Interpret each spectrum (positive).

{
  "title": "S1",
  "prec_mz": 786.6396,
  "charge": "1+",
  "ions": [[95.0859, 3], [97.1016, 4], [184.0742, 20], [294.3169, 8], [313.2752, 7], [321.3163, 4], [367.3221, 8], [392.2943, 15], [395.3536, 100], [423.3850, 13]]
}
Tentatively the lipid PE O-40:2 (C45H88NO7P, [M+H]+). Confidence 0.55. Observed at 24.9 min.
Annotated peaks: 423.3850 C27H51O3+; 395.3536 C25H47O3+; 392.2943 C20H43NO4P+; 367.3221 C23H43O3+; 313.2752 C19H37O3+; 294.3169 C20H40N+; 184.0742 C5H15NO4P+

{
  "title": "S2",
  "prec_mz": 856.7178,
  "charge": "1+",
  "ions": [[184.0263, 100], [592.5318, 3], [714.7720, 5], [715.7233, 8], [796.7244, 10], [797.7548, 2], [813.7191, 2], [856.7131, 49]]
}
Ion formula probably C50H99NO7P+. This scan alone may not settle the call. Much of the strong signal is not assigned to this ion. Observed at 24.9 min.

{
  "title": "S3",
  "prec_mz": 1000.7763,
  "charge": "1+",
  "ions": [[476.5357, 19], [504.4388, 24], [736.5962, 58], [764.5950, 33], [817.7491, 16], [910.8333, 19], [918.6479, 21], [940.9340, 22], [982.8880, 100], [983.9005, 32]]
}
Ion formula probably C60H107NO8P+. This scan alone may not settle the call. Observed at 24.9 min.

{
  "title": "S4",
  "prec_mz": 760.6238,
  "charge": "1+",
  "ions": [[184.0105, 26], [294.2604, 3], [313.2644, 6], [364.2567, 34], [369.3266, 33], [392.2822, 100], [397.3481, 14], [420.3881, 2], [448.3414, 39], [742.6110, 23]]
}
Ion formula probably C43H87NO7P+. This scan alone may not settle the call. Observed at 25.0 min.

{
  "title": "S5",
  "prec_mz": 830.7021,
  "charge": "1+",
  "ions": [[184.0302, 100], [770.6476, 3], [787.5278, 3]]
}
Ion formula probably C48H97NO7P+. This scan alone may not settle the call. Observed at 25.0 min.

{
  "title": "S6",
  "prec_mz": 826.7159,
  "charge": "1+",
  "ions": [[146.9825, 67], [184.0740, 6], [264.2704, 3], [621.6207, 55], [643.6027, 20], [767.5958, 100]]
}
Ion formula probably C49H96NO8+. This scan alone may not settle the call. Much of the strong signal is not assigned to this ion. Observed at 25.0 min.

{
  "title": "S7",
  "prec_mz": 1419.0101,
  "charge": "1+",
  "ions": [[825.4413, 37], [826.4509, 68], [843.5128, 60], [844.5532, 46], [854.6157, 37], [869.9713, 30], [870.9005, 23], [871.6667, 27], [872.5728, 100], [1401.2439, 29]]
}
Ion formula probably C77H146NO17P2+. Much of the strong signal is not assigned to this ion. Observed at 25.0 min.

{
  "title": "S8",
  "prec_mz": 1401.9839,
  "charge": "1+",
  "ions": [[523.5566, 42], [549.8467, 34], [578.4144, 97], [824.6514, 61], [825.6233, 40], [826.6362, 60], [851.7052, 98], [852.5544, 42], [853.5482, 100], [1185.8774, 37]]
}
Ion formula probably C77H143O17P2+. This ion alone may not settle the call. Much of the strong signal is not assigned to this ion. Observed at 25.1 min.

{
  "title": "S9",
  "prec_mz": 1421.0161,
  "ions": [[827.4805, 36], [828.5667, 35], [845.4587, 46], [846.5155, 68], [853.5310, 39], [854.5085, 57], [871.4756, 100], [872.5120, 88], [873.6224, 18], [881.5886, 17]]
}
Ion formula probably C77H146NO17P2+. What was isolated is the M+2 isotope of that ion. Observed at 25.1 min.

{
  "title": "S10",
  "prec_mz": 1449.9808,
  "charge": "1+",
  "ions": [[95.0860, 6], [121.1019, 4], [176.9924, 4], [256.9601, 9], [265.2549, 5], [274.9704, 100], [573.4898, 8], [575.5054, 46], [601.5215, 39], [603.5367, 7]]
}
Ion formula probably C79H144NaO17P2+. Confidence 0.64. Observed at 25.2 min.
Annotated peaks: 274.9704 C3H10NaO9P2+; 256.9601 C3H8NaO8P2+; 95.0860 C7H11+

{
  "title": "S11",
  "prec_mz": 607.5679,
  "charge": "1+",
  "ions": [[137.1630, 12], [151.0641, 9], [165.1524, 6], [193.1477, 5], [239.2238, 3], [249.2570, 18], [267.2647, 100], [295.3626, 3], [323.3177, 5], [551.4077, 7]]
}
Composition C39H75O4+; not identified further. This scan alone may not settle the call. Much of the strong signal is not assigned to this ion. Observed at 25.2 min.

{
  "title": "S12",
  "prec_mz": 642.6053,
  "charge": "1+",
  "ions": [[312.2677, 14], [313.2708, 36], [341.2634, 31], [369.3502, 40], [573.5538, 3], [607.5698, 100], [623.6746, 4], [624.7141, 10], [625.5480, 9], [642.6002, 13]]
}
C39H80NO5+; most likely C39H76O5 as [M+NH4]+. No structure assigned. Observed at 25.2 min.

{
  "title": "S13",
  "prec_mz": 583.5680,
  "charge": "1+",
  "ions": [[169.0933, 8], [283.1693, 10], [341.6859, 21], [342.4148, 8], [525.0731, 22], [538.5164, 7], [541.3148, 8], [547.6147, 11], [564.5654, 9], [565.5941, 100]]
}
Composition C37H75O4+; not identified further. This scan alone may not settle the call. Much of the strong signal is not assigned to this ion. Observed at 25.3 min.

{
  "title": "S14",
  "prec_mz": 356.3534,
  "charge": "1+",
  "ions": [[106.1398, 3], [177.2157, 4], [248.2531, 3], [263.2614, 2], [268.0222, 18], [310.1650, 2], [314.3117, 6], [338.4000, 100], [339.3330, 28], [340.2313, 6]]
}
Ion formula probably C22H46NO2+. Much of the strong signal is not assigned to this ion. Observed at 25.3 min.

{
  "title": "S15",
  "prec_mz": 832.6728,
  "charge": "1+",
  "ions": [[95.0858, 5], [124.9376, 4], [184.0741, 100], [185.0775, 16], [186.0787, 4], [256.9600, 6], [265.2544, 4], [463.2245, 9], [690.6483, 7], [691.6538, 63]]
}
Ion formula probably C47H93NO8P+. What was isolated is the M+2 isotope of that ion. Confidence 0.52. Observed at 25.3 min.

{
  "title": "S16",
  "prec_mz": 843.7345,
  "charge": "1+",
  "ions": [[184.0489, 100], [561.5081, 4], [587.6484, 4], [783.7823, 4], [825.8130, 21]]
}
Ion formula probably C49H100N2O6P+. This scan alone may not settle the call. Observed at 25.3 min.

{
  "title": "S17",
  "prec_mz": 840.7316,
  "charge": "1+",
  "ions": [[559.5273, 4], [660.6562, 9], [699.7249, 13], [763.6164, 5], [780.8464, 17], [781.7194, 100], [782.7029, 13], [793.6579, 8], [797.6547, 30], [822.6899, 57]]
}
Tentatively the lipid HexCer 44:0;O3 (C50H99NO9, [M+H-H2O]+). Observed at 25.4 min.

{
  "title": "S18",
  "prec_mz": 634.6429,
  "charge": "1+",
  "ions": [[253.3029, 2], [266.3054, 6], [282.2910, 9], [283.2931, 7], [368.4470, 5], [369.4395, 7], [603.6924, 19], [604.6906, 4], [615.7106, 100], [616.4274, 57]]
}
Ion formula probably C42H82NO2+. What was isolated is the M+2 isotope of that ion. Observed at 25.5 min.

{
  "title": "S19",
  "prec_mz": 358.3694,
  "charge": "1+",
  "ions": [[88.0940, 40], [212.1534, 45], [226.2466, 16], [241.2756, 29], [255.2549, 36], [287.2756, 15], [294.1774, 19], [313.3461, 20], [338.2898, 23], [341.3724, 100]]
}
Ion formula probably C22H48NO2+. Much of the strong signal is not assigned to this ion. Observed at 25.5 min.

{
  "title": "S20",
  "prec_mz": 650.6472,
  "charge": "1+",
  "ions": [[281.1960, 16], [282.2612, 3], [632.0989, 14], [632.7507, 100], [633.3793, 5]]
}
Ion formula probably C42H84NO3+. This scan alone may not settle the call. Much of the strong signal is not assigned to this ion. Observed at 25.6 min.

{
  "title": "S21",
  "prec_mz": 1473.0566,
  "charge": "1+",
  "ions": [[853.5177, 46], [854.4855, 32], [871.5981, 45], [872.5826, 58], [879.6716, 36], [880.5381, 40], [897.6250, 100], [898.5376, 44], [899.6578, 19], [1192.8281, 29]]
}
Ion formula probably C81H152NO17P2+. Much of the strong signal is not assigned to this ion. Observed at 25.6 min.

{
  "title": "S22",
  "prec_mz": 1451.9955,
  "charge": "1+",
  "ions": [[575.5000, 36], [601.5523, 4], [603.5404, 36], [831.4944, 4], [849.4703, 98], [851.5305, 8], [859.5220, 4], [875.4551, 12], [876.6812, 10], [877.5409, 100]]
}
Ion formula probably C79H146NaO17P2+. This scan alone may not settle the call. Much of the strong signal is not assigned to this ion. Observed at 25.7 min.

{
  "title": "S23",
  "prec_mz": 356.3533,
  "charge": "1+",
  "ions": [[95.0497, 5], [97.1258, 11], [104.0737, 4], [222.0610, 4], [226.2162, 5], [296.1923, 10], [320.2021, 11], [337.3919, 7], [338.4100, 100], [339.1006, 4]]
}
Ion formula probably C22H46NO2+. Much of the strong signal is not assigned to this ion. Observed at 25.7 min.

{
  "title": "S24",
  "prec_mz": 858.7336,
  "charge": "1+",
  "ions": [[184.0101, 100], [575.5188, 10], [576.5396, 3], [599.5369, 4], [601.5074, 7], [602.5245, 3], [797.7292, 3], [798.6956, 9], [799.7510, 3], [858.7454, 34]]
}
Ion formula probably C50H101NO7P+. This scan alone may not settle the call. Much of the strong signal is not assigned to this ion. Observed at 25.7 min.

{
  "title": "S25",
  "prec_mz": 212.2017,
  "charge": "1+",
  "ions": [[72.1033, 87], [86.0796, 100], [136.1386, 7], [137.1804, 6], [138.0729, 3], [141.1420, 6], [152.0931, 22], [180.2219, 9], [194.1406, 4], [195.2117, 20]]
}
Ion formula probably C13H26NO+. This scan alone may not settle the call. Much of the strong signal is not assigned to this ion. Observed at 25.8 min.

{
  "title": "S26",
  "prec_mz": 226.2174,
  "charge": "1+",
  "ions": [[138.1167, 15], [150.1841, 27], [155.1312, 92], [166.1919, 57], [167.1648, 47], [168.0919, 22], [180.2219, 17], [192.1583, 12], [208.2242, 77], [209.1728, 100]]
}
Ion formula probably C14H28NO+. This scan alone may not settle the call. Much of the strong signal is not assigned to this ion. Observed at 25.8 min.

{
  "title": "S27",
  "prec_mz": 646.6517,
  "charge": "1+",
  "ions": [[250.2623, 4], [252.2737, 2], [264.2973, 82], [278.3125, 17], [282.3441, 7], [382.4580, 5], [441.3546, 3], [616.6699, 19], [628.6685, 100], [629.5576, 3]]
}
Composition C43H84NO2+; not identified further. This scan alone may not settle the call. Much of the strong signal is not assigned to this ion. Observed at 25.9 min.

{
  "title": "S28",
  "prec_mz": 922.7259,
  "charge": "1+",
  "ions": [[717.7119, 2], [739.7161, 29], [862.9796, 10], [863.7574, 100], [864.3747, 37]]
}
Ion formula probably C52H102NNaO8P+. This ion alone may not settle the call. Observed at 25.9 min.

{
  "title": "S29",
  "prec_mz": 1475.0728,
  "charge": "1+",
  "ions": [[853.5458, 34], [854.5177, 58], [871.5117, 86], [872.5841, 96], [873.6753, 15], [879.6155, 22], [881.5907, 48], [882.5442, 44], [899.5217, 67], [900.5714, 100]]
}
Ion formula probably C81H154NO17P2+. Much of the strong signal is not assigned to this ion. Observed at 25.9 min.

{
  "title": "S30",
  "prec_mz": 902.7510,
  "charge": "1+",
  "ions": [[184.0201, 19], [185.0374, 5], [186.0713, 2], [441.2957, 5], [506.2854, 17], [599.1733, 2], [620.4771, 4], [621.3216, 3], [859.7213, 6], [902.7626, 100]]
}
Ion formula probably C52H103NO8P+. What was isolated is the M+2 isotope of that ion. Observed at 26.0 min.

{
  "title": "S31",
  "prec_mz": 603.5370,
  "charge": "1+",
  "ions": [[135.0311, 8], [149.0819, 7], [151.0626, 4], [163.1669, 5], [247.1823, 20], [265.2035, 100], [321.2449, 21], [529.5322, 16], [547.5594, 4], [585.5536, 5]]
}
Composition C39H71O4+; not identified further. This scan alone may not settle the call. Much of the strong signal is not assigned to this ion. Observed at 26.0 min.

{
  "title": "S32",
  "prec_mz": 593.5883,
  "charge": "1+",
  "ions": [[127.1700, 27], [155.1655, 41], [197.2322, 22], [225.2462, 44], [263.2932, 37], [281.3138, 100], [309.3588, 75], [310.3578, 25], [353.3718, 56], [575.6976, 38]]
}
Ion formula probably C39H77O3+. This ion alone may not settle the call. Much of the strong signal is not assigned to this ion. Observed at 26.0 min.

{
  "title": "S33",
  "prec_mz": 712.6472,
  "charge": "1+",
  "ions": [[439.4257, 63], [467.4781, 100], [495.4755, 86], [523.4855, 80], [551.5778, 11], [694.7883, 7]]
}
Ion formula probably C43H86NO6+. This scan alone may not settle the call. Observed at 26.1 min.

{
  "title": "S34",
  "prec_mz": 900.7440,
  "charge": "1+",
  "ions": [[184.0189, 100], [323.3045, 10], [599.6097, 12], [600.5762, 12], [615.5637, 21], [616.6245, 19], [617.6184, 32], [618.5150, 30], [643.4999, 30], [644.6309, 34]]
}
Composition C52H103NO8P+; not identified further. This scan alone may not settle the call. Observed at 26.1 min.

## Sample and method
Sample origin: Homo sapiens
MS platform: LTQ Orbitrap Velos
Preparation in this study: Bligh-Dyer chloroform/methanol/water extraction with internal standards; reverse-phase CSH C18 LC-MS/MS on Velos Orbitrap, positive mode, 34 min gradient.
Strain: HEK293T
Treatment: viral protein orf6 plasmid
Material: cells
Time: 48 h
Study: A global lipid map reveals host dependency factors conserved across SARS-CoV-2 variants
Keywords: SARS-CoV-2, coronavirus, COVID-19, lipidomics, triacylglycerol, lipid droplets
